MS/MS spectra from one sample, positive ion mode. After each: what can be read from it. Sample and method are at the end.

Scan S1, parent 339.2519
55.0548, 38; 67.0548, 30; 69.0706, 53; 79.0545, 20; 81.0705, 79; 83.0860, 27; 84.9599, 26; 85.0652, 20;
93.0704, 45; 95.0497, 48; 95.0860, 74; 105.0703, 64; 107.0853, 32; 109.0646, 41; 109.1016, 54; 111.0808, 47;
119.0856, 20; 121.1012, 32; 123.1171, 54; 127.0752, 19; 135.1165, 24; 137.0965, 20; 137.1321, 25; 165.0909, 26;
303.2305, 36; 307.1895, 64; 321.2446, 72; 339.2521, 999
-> Best ion formula, uncertain: C20H35O4+. The spectrum may be mixed. RT 6.2 min. Energy setting: 40.
Assigned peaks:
  55.0548: C4H7+
  67.0548: C5H7+
  69.0706: C5H9+
  79.0545: C6H7+
  81.0705: C6H9+
  83.0860: C6H11+
  85.0652: C5H9O+
  93.0704: C7H9+
  95.0497: C6H7O+
  95.0860: C7H11+
  105.0703: C8H9+
  107.0853: C8H11+
  109.0646: C7H9O+
  109.1016: C8H13+
  111.0808: C7H11O+
  119.0856: C9H11+
  121.1012: C9H13+
  123.1171: C9H15+
  127.0752: C7H11O2+
  135.1165: C10H15+
  137.0965: C9H13O+
  137.1321: C10H17+
  165.0909: C10H13O2+ loss of C10H22O2
  321.2446: C20H33O3+ loss of H2O
  339.2521: C20H35O4+ precursor

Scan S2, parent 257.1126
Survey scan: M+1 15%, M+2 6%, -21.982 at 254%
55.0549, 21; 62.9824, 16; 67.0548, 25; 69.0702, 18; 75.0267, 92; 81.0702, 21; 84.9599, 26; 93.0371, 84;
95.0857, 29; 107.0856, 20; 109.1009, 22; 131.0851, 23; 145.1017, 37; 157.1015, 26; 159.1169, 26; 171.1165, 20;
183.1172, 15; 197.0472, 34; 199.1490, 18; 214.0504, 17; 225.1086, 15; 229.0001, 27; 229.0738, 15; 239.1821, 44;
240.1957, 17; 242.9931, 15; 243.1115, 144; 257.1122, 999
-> Fragments with one fitting formula: 157.1015 C12H13+, 145.1017 C11H13+, 109.1009 C8H13+, 95.0857 C7H11+, 81.0702 C6H9+, 69.0702 C5H9+, 67.0548 C5H7+, 55.0549 C4H7+. RT 6.2 min. Energy setting: 40.

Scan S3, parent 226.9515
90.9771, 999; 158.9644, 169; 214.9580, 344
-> Likely salt cluster ion: C3H3O6Na4+. A better scan would help confirm this. The spectrum may be mixed. RT 6.2 min. Energy setting: 40.

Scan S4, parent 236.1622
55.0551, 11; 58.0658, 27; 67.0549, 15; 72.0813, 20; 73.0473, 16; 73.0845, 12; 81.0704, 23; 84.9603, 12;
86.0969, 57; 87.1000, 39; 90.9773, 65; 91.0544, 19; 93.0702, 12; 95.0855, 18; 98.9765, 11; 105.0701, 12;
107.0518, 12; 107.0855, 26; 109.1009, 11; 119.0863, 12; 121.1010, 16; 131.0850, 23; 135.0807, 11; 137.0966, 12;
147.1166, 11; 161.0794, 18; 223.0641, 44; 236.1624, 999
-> Fragments with one fitting formula: 109.1009 C8H13+, 95.0855 C7H11+, 86.0969 C5H12N+, 81.0704 C6H9+, 72.0813 C4H10N+, 67.0549 C5H7+, 58.0658 C3H8N+. Often a marker: 86.0969 (leucine or isoleucine immonium); isomers are possible. The spectrum may be mixed. RT 6.2 min. Energy setting: 40.

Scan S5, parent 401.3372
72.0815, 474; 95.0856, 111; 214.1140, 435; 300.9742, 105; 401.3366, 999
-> C22H45N2O4+; most likely C22H44N2O4 as [M+H]+. No structure assigned. A better scan would help confirm this. The spectrum may be mixed. RT 6.2 min. Energy setting: 40.
Assigned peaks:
  72.0815: C4H10N+
  95.0856: C7H11+
  401.3366: C22H45N2O4+ precursor

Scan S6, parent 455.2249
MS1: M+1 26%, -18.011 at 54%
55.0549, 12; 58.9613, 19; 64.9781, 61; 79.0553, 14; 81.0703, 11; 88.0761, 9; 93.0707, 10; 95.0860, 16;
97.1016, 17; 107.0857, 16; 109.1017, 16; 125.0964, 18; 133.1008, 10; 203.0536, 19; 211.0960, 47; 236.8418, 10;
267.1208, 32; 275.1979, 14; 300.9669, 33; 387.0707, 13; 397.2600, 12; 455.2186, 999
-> Fragments with one fitting formula: 125.0964 C8H13O+, 109.1017 C8H13+, 107.0857 C8H11+, 97.1016 C7H13+, 95.0860 C7H11+, 93.0707 C7H9+, 88.0761 C4H10NO+, 81.0703 C6H9+, 55.0549 C4H7+. RT 6.2 min. Energy setting: 40.

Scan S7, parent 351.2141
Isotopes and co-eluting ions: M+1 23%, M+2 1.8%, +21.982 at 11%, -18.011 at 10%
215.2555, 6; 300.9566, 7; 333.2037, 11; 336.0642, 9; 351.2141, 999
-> Best ion formula, uncertain: C18H32NaO5+. Another ion of the same compound would help confirm this. RT 6.2 min. Energy setting: 40.

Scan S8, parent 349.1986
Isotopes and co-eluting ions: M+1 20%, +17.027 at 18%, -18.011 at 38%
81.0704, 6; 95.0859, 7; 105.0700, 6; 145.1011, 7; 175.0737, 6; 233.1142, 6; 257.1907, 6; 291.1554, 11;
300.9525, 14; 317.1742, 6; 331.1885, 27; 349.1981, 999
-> Best ion formula, uncertain: C18H30NaO5+. RT 6.2 min. Energy setting: 40.
Chance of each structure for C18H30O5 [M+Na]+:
  9-epi-9-E1t-PhytoP, CCC1C(O)CC(=O)C1C=CC(O)CCCCCCCC(=O)O 0.05
  CCCCCC(O)C=CC1C(=O)CC(O)C1CCCCC(=O)O 0.03
  CCC1C(=O)CC(O)C1C=CC(O)CCCCCCCC(=O)O 0.03
  not listed 0.89
Assigned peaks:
  81.0704: C6H9+
  95.0859: C7H11+
  105.0700: C8H9+
  145.1011: C11H13+
  175.0737: C9H12NaO2+ loss of C9H18O3
  257.1907: C18H25O+ loss of H5NaO4
  317.1742: C17H26NaO4+ loss of CH4O
  331.1885: C18H28NaO4+ loss of H2O
  349.1981: C18H30NaO5+ precursor

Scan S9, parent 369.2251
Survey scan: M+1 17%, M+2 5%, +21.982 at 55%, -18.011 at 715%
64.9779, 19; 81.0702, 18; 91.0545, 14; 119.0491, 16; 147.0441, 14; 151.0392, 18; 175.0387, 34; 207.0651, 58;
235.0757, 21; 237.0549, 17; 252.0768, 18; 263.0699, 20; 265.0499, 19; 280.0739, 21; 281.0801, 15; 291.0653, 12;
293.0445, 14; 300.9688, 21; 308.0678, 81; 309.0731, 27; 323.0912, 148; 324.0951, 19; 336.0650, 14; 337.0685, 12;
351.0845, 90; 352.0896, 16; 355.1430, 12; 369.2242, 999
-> Fragments with one fitting formula: 91.0545 C7H7+, 81.0702 C6H9+. RT 6.2 min. Energy setting: 40.

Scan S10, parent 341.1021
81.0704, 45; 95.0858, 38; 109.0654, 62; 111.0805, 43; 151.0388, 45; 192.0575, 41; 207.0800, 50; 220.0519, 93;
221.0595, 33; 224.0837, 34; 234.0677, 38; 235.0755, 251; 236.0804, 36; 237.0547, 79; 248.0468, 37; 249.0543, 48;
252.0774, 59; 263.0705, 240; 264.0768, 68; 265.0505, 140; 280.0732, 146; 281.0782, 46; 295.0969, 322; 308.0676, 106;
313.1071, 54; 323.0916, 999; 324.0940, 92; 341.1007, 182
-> C19H17O6+; most likely C19H16O6 as [M+H]+. No structure assigned. The spectrum may be mixed. RT 6.2 min. Energy setting: 40.
Chance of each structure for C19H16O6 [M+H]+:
  COc1cc(-c2c(O)c(C=O)cc3ccc(O)c(OC)c23)ccc1O 0.07
  COc1cc(-c2cc3cc(C=CC(=O)O)cc(OC)c3o2)ccc1O 0.05
  COc1ccc(-c2cc3cc(C=CC(=O)O)cc(OC)c3o2)cc1O 0.03
  not listed 0.85
Assigned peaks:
  81.0704: C6H9+
  109.0654: C7H9O+
  111.0805: C7H11O+
  151.0388: C8H7O3+ loss of C11H10O3
  235.0755: C16H11O2+ loss of C3H6O4
  237.0547: C15H9O3+ loss of C4H8O3
  249.0543: C16H9O3+ loss of C3H8O3
  263.0705: C17H11O3+ loss of C2H6O3
  265.0505: C16H9O4+ loss of C3H8O2
  280.0732: C17H12O4+•
  295.0969: C18H15O4+ loss of CH2O2
  308.0676: C18H12O5+•
  313.1071: C18H17O5+ loss of CO
  323.0916: C19H15O5+ loss of H2O
  341.1007: C19H17O6+ precursor

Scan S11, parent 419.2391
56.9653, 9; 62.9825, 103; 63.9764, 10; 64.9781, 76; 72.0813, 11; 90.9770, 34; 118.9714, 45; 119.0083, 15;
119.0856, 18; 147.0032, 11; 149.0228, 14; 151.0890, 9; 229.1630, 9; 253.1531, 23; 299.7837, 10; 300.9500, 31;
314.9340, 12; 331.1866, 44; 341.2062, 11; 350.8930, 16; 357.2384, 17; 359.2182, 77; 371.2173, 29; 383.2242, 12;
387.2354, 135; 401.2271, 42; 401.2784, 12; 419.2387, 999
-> Mass differences fit C2H4O2 to 359.2182. Fragments with one fitting formula: 119.0856 C9H11+, 72.0813 C4H10N+. The spectrum may be mixed. RT 6.2 min. Energy setting: 40.

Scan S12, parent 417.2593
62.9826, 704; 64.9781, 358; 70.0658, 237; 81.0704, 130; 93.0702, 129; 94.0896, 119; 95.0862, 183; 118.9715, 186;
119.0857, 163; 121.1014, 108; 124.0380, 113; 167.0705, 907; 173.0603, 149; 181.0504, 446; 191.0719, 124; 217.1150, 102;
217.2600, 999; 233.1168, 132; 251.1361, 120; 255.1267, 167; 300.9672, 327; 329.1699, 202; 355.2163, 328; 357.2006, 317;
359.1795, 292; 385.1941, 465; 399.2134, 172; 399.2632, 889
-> Fragments with one fitting formula: 121.1014 C9H13+, 119.0857 C9H11+, 95.0862 C7H11+, 93.0702 C7H9+, 81.0704 C6H9+, 70.0658 C4H8N+. Often a marker: 70.0658 (proline immonium); isomers are possible. The spectrum may be mixed. RT 6.2 min. Energy setting: 40.

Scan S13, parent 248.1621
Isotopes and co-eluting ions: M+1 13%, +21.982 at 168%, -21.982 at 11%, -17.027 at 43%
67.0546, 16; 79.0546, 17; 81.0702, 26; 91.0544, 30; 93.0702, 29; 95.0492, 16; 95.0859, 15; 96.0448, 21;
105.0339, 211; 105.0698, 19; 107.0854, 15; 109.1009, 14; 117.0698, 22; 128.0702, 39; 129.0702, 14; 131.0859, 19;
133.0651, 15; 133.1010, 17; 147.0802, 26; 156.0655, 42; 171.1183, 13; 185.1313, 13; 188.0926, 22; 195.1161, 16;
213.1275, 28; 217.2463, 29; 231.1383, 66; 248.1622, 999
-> Best ion formula, uncertain: C13H23NNaO2+. Another ion of the same compound would help confirm this. RT 6.2 min. Energy setting: 40.
Assigned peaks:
  67.0546: C5H7+ loss of C8H16NNaO2
  79.0546: C6H7+ loss of C7H16NNaO2
  81.0702: C6H9+ loss of C7H14NNaO2
  91.0544: C7H7+ loss of C6H16NNaO2
  93.0702: C7H9+ loss of C6H14NNaO2
  95.0492: C6H7O+ loss of C7H16NNaO
  95.0859: C7H11+ loss of C6H12NNaO2
  96.0448: C5H6NO+ loss of C8H17NaO
  105.0339: C7H5O+ loss of C6H18NNaO
  105.0698: C8H9+ loss of C5H14NNaO2
  107.0854: C8H11+ loss of C5H12NNaO2
  109.1009: C8H13+ loss of C5H10NNaO2
  117.0698: C9H9+ loss of C4H14NNaO2
  128.0702: C6H10NO2+ loss of C7H13Na
  129.0702: C10H9+ loss of C3H14NNaO2
  131.0859: C10H11+ loss of C3H12NNaO2
  133.0651: C9H9O+ loss of C4H14NNaO
  133.1010: C10H13+ loss of C3H10NNaO2
  147.0802: C10H11O+ loss of C3H12NNaO
  171.1183: C13H15+ loss of H8NNaO2
  248.1622: C13H23NNaO2+ precursor

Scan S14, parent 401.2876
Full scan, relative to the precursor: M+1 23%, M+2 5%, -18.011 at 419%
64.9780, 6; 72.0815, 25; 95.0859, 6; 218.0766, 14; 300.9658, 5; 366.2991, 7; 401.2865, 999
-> Fragments with one fitting formula: 95.0859 C7H11+, 72.0815 C4H10N+. RT 6.2 min. Energy setting: 40.

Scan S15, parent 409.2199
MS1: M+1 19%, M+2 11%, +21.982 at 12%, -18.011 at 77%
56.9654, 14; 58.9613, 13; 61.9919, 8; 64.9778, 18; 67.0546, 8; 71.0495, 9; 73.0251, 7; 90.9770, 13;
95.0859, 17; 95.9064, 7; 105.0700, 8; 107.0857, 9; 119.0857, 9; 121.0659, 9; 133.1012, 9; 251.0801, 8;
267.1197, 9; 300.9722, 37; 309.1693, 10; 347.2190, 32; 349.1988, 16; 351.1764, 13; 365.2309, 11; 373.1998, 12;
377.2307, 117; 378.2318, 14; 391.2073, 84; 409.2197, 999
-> C20H34NaO7+; most likely C20H34O7 as [M+Na]+. No structure assigned. RT 6.2 min. Energy setting: 40.

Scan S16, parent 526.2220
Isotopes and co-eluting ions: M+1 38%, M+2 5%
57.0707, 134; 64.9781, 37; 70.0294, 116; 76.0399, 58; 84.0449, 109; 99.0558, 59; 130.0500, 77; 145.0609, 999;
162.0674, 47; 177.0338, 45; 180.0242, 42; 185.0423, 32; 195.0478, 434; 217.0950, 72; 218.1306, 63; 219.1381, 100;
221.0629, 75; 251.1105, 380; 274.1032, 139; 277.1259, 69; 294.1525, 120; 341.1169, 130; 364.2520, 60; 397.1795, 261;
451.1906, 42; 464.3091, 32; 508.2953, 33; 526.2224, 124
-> Candidate ion formulas, none certain: C24H36N3O8S+ (score 0.30, explains 97%). Mass differences fit C5H7NO3 to 397.1795. Fragments with one fitting formula: 145.0609 C5H9N2O3+, 130.0500 C5H8NO3+, 99.0558 C4H7N2O+, 84.0449 C4H6NO+, 76.0399 C2H6NO2+, 70.0294 C3H4NO+, 57.0707 C4H9+. RT 6.2 min. Energy setting: 40.

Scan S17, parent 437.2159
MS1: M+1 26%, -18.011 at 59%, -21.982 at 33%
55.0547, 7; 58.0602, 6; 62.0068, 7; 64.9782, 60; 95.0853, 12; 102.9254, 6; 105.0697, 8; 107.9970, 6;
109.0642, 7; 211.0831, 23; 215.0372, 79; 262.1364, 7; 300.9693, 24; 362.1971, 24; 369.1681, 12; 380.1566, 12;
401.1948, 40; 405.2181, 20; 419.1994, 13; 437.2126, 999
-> Mass differences fit 2 H2O to 401.1948. Fragments with one fitting formula: 105.0697 C8H9+, 95.0853 C7H11+, 55.0547 C4H7+. RT 6.2 min. Energy setting: 40.

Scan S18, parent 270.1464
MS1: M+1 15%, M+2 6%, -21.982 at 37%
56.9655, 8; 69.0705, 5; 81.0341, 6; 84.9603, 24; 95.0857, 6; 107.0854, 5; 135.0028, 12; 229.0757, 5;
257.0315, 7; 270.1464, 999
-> Fragments with one fitting formula: 107.0854 C8H11+, 95.0857 C7H11+, 81.0341 C5H5O+, 69.0705 C5H9+. RT 6.2 min. Energy setting: 40.

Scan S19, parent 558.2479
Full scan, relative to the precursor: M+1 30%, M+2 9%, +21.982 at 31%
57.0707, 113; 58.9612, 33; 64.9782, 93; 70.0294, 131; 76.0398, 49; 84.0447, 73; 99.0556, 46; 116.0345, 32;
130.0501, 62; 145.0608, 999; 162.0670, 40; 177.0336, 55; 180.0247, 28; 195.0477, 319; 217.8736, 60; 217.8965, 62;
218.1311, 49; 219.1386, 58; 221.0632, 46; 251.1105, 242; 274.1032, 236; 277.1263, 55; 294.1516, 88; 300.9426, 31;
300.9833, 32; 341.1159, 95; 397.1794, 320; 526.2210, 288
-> Fragments with one fitting formula: 145.0608 C5H9N2O3+, 130.0501 C5H8NO3+, 84.0447 C4H6NO+, 70.0294 C3H4NO+, 57.0707 C4H9+. RT 6.2 min. Energy setting: 40.

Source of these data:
Organism or sample type: Triticum aestivum
Acquired on: Thermo Q Exactive HF-X Orbitrap
This injection: strain: Zhengmai 7698; material: grain; method: positive polarity, C18; extract: 80% methanol; chromatography: Reversed phase; Thermo Hypersil GOLD C18 (100 x 2.1mm, 1.9um); sample source: wheat grains
Project: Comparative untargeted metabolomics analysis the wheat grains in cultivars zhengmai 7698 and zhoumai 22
